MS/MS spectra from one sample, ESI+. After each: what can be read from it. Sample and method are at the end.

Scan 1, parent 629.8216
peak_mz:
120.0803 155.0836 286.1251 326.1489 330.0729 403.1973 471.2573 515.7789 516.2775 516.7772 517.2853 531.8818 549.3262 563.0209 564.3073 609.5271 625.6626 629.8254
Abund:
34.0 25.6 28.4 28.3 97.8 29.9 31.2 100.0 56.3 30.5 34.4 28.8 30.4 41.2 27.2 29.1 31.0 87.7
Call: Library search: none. No formula scored well. Low-mass fragments fit 120.0803 C8H10N+. Possible markers: 120.0803 (phenylalanine immonium). The spectrum may be mixed. Elutes at 538 s. CE 15.

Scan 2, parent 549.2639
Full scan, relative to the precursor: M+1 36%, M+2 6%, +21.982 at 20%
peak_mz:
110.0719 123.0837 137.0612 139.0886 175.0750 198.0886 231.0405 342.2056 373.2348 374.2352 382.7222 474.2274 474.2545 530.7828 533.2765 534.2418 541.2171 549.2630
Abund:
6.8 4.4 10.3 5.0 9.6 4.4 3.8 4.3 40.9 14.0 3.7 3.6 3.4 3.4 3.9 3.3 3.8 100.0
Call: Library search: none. No formula scored well. Precursor loses C6H8O6 to 373.2348. Elutes at 570 s. CE 15.

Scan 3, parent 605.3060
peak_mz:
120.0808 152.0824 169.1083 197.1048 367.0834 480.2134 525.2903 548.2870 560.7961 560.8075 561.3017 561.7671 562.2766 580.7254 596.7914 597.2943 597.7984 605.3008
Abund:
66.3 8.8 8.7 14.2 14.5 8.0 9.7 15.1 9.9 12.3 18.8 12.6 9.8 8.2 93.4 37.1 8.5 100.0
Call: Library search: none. No formula scored well. Low-mass fragments fit 169.1083 C7H13N4O+, 120.0808 C8H10N+. Possible markers: 120.0808 (phenylalanine immonium). The spectrum may be mixed. Elutes at 542 s. CE 15.

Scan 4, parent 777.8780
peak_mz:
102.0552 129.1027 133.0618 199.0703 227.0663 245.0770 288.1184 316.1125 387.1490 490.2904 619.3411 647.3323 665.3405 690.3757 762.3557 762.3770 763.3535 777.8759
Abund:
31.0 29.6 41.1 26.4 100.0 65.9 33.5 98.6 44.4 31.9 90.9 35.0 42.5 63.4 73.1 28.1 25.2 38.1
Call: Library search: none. No formula scored well. Low-mass fragments fit 129.1027 C6H13N2O+, 102.0552 C4H8NO2+. The spectrum may be mixed. Elutes at 572 s. CE 15.

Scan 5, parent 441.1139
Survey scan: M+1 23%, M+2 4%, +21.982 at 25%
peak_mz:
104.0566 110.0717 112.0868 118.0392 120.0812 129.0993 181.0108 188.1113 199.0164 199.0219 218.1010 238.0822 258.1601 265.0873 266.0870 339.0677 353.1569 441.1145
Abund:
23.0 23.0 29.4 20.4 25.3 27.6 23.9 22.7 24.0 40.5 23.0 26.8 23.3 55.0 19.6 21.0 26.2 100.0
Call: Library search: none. No formula scored well. Low-mass fragments fit 120.0812 C8H10N+, 112.0868 C5H10N3+. Possible markers: 120.0812 (phenylalanine immonium). Elutes at 575 s. CE 15.

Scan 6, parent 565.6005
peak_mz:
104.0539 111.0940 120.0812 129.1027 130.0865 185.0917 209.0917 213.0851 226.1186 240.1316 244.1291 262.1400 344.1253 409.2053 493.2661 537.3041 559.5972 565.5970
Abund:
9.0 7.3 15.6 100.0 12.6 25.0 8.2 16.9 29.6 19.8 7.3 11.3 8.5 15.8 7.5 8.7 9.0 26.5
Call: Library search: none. Ranked ion formulas (unconfirmed): C37H77N2O+ (score 0.08, explains 22%). Low-mass fragments fit 130.0865 C6H12NO2+, 129.1027 C6H13N2O+, 120.0812 C8H10N+. Possible markers: 120.0812 (phenylalanine immonium). The spectrum may be mixed. Elutes at 587 s. CE 15.

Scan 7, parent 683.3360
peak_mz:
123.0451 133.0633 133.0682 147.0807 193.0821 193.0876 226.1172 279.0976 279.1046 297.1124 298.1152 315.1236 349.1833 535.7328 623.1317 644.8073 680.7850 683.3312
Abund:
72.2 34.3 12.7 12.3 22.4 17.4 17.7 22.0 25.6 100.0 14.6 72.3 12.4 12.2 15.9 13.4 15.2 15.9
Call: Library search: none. No formula scored well. Low-mass fragments fit 123.0451 C7H7O2+. The spectrum may be mixed. Elutes at 501 s. CE 15.

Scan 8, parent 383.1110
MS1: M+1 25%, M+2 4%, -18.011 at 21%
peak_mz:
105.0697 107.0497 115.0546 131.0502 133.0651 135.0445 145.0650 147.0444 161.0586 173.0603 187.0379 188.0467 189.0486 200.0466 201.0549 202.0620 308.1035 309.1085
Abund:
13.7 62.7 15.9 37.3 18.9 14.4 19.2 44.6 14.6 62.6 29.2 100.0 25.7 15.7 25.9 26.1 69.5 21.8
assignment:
[C8H9+] [C7H7O+] [C9H7+] [C9H7O+] [C9H9O+] [C8H7O2+] [C10H9O+] [C9H7O2+] - [C11H9O2+] - [C11H8O3+•] - [C12H8O3+•] [C12H9O3+] [C12H10O3+•] [C19H16O4+•] -
Call: C21H19O7+; most likely C21H18O7 as [M+H]+. No structure assigned. (p = 0.81). Elutes at 582 s. CE 15.

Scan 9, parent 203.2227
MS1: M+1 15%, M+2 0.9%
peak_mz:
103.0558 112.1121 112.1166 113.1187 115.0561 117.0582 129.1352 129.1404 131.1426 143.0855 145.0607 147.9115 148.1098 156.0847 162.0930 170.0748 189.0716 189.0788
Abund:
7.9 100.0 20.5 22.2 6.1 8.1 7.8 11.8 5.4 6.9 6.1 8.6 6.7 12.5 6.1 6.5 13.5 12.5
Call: Ion formula probably C10H27N4+. Some main peaks are unassigned, so the spectrum may be mixed. Elutes at 545 s. CE 15.

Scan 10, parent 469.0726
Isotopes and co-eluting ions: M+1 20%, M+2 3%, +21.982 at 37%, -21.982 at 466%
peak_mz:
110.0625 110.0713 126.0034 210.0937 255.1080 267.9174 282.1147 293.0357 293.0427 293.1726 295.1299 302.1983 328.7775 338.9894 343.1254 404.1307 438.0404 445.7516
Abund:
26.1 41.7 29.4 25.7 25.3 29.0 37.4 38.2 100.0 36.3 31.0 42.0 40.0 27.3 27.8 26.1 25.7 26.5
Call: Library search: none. No formula scored well. Precursor loses C6H8O6 to 293.0427. Low-mass fragments fit 110.0713 C5H8N3+. Possible markers: 110.0713 (histidine immonium). Elutes at 517 s. CE 15.

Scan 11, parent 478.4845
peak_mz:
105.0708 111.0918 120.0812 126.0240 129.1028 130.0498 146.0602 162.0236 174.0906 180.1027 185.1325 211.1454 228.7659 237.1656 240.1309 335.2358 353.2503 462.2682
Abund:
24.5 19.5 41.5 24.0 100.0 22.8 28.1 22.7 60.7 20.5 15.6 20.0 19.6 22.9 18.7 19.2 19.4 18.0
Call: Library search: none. No formula scored well. Low-mass fragments fit 130.0498 C5H8NO3+, 129.1028 C6H13N2O+, 120.0812 C8H10N+, 111.0918 C6H11N2+, 105.0708 C8H9+. Possible markers: 120.0812 (phenylalanine immonium). The spectrum may be mixed. Elutes at 587 s. CE 15.

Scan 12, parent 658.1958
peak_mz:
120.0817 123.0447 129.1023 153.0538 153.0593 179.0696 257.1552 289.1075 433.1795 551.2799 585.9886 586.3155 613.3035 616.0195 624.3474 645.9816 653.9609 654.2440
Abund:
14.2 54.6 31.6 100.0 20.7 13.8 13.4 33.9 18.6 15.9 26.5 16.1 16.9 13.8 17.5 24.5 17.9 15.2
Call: Ion formula probably C28H36NO17+. The spectrum may be mixed. Elutes at 554 s. CE 15.

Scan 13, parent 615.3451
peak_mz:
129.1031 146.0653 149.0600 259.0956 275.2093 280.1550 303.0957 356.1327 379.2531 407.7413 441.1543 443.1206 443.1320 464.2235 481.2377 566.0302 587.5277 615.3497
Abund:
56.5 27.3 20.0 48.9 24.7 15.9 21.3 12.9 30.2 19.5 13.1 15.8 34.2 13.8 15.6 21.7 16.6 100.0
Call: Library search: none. No formula scored well. Low-mass fragments fit 129.1031 C6H13N2O+. The spectrum may be mixed. Elutes at 552 s. CE 15.

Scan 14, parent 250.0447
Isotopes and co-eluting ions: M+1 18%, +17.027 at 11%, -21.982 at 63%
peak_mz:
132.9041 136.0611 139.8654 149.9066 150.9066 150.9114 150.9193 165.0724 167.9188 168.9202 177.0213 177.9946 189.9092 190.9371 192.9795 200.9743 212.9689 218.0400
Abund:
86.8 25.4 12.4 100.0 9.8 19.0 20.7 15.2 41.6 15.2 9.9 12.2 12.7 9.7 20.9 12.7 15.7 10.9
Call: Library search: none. No formula scored well. Elutes at 554 s. CE 15.

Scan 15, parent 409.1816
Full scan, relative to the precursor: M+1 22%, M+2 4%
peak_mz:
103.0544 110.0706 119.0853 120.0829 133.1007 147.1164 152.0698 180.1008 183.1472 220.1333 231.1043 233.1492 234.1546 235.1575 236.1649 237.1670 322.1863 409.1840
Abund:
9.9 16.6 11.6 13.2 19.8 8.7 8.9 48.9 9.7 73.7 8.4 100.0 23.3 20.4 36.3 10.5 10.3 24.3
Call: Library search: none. No formula scored well. Low-mass fragments fit 147.1164 C11H15+, 133.1007 C10H13+, 119.0853 C9H11+, 103.0544 C8H7+. Elutes at 597 s. CE 15.

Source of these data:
Acquired on: Waters SYNAPT G2-S
